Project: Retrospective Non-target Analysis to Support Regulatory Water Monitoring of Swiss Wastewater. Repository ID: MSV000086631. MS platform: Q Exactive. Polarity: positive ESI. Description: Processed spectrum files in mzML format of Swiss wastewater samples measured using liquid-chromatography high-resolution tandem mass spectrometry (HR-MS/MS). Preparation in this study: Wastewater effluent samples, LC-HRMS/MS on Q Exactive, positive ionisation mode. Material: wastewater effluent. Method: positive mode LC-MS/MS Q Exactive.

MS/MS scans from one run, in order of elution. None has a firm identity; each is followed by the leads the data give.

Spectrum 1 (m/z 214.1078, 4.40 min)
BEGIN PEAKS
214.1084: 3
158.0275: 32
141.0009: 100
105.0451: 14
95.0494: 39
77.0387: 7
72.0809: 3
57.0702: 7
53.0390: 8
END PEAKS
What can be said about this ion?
Best ion formula, uncertain: C10H16NO4+. The call may need more than this one scan. Some main peaks are unassigned, so the spectrum may be mixed.

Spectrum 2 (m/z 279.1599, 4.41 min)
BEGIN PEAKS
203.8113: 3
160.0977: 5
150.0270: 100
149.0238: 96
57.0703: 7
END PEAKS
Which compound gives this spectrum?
Ion C16H23O4+, likely [M+H]+ of C16H22O4; structure open. Some main peaks are unassigned, so the spectrum may be mixed.

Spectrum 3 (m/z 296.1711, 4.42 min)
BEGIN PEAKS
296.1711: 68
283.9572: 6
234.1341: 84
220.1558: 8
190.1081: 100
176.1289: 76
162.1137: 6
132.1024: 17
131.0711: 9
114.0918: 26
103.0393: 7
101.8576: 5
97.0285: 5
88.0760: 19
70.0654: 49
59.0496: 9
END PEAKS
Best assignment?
Ion formula C12H26NO7+; adduct and structure open. A better scan would help confirm this.
Annotated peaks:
  m/z 59.0496 C3H7O+
  m/z 70.0654 C4H8N+
  m/z 88.0760 C4H10NO+
  m/z 97.0285 C5H5O2+
  m/z 103.0393 C4H7O3+
  m/z 114.0918 C6H12NO+
  m/z 131.0711 C6H11O3+
  m/z 132.1024 C6H14NO2+
  m/z 162.1137 C7H16NO3+
  m/z 176.1289 C8H18NO3+
  m/z 190.1081 C8H16NO4+
  m/z 220.1558 C10H22NO4+ loss of C2H4O3
  m/z 234.1341 C10H20NO5+ loss of C2H6O2
  m/z 296.1711 precursor

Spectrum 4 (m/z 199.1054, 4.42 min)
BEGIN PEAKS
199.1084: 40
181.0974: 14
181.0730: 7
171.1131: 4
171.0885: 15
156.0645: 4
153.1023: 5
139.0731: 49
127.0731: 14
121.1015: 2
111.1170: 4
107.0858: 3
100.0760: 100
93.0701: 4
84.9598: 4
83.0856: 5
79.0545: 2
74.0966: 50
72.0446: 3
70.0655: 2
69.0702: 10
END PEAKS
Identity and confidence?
Ion C9H15N2O3+, likely [M+H]+ of C9H14N2O3; structure open.
Annotated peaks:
  m/z 69.0702 C5H9+
  m/z 74.0966 C4H12N+
  m/z 83.0856 C6H11+
  m/z 100.0760 C5H10NO+ loss of C4H5NO2
  m/z 111.1170 C8H15+ loss of CN2O3
  m/z 153.1023 C8H13N2O+ loss of CH2O2
  m/z 171.1131 C8H15N2O2+ loss of CO
  m/z 181.0974 C9H13N2O2+ loss of H2O
  m/z 199.1084 precursor

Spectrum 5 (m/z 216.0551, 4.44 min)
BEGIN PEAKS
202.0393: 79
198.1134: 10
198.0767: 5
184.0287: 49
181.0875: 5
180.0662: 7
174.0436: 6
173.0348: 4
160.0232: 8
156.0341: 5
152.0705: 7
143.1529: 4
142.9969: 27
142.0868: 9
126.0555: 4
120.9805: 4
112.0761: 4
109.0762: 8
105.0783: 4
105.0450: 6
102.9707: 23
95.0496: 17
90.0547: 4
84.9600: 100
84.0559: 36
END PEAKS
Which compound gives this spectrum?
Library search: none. Formula: undetermined. Neutral losses: CH4O to 184.0287. By mass alone: 142.0868 C7H12NO2+, 109.0762 C6H9N2+, 105.0450 C6H5N2+, 95.0496 C6H7O+, 84.0559 C3H6N3+.

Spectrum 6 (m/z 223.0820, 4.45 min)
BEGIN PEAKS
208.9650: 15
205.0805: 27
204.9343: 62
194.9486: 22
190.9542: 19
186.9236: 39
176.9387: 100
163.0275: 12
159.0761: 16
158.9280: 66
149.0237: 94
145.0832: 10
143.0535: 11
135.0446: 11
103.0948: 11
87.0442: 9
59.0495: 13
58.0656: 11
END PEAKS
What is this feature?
Likely inorganic or metal-containing ion.

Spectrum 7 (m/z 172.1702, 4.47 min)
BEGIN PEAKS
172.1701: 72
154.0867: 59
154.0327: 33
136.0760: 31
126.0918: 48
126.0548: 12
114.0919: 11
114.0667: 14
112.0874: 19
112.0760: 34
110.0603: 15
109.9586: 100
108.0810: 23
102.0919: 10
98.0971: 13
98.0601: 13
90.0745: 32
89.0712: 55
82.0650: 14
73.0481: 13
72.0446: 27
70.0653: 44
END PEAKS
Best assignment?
Best ion formula, uncertain: C10H22NO+.

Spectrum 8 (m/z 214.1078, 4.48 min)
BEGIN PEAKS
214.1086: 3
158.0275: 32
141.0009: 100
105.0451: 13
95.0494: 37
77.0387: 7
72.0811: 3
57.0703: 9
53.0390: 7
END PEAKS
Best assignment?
Best ion formula, uncertain: C10H16NO4+. The call may need more than this one scan. Some main peaks are unassigned, so the spectrum may be mixed.

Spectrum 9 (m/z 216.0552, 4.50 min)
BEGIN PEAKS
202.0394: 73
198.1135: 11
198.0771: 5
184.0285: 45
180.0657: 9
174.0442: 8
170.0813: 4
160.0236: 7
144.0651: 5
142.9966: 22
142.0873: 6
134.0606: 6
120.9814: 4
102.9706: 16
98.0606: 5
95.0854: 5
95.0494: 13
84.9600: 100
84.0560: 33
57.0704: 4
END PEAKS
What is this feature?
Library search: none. Formula: undetermined. Neutral losses: CH4O to 184.0285. By mass alone: 98.0606 C5H8NO+, 95.0494 C6H7O+, 84.0560 C3H6N3+.

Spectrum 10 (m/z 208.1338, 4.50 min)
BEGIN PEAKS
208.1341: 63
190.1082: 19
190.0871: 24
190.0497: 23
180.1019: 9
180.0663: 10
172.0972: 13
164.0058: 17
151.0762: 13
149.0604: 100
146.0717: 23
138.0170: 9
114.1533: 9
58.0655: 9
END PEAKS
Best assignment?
Ion formula C12H18NO2+; adduct and structure open. A better scan would help confirm this.

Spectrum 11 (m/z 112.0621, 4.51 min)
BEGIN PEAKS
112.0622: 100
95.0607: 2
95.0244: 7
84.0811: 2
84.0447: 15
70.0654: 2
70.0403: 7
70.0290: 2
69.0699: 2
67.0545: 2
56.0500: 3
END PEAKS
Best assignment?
Ion formula C3H6N5+; adduct and structure open.

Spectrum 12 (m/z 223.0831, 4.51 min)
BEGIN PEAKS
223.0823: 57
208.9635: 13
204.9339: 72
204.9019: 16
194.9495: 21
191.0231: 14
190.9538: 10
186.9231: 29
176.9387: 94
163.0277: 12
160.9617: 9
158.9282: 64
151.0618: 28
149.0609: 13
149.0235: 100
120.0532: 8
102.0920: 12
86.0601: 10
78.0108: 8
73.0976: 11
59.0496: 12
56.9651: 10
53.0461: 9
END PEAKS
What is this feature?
Likely inorganic or metal-containing ion.

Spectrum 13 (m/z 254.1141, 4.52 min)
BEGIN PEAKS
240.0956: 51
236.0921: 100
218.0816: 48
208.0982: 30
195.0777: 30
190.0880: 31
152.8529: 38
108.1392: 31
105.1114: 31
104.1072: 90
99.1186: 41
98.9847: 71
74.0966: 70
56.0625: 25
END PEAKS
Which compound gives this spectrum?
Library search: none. Formula: undetermined. By mass alone: 104.1072 C5H14NO+, 74.0966 C4H12N+. Often a marker: 104.1072 (choline); isomers are possible.

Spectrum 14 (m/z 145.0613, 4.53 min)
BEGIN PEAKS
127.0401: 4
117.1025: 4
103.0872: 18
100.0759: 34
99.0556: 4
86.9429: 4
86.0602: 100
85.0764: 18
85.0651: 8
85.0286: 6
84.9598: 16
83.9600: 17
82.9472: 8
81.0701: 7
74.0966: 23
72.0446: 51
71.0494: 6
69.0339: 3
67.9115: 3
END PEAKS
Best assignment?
Best ion formula, uncertain: C5H9N2O3+.
Annotated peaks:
  m/z 71.0494 C4H7O+ loss of CH2N2O2
  m/z 72.0446 C3H6NO+ loss of C2H3NO2
  m/z 85.0286 C4H5O2+ loss of CH4N2O
  m/z 86.0602 C4H8NO+ loss of CHNO2
  m/z 99.0556 C4H7N2O+ loss of CH2O2

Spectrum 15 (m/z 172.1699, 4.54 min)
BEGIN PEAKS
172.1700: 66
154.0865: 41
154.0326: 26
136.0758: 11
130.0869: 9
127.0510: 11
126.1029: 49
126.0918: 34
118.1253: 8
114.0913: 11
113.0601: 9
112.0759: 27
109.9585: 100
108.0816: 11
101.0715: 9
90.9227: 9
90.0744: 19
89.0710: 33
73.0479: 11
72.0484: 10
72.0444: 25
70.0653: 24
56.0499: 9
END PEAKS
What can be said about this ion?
Best ion formula, uncertain: C10H22NO+.

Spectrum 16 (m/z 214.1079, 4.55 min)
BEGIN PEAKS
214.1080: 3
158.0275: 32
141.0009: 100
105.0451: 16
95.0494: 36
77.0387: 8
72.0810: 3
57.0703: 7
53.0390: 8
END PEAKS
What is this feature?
Best ion formula, uncertain: C10H16NO4+. The call may need more than this one scan. Some main peaks are unassigned, so the spectrum may be mixed.

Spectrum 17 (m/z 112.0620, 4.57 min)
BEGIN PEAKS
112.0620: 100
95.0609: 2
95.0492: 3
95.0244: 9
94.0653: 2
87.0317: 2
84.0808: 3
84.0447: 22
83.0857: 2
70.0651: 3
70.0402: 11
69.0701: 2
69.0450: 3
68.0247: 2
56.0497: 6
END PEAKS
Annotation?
Ion formula C3H6N5+; adduct and structure open.

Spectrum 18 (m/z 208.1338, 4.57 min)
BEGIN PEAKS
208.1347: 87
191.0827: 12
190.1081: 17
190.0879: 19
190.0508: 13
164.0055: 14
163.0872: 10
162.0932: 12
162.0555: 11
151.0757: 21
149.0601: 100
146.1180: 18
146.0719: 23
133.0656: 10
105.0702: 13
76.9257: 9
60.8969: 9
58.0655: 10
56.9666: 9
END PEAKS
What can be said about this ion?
Ion formula C12H18NO2+; adduct and structure open.

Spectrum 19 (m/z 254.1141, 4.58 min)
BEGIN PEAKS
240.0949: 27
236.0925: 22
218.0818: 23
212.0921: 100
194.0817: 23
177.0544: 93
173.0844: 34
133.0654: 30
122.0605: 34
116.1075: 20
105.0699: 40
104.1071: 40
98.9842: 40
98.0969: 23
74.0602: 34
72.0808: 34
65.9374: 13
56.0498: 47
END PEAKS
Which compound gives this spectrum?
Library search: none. Formula candidates: C11H16N3O4+ (score 0.89, explains 77%). If right, neutral C11H15N3O4, [M+H]+. If C11H16N3O4+: main product ions: 212.0921 C10H14NO4+, 194.0817 C10H12NO3+, 177.0544 C10H9O3+, 133.0654 C9H9O+, 122.0605 C7H8NO+, 105.0699 C8H9+, 98.0969 C6H12N+, 74.0602 C3H8NO+, 72.0808 C4H10N+, 56.0498 C3H6N+.
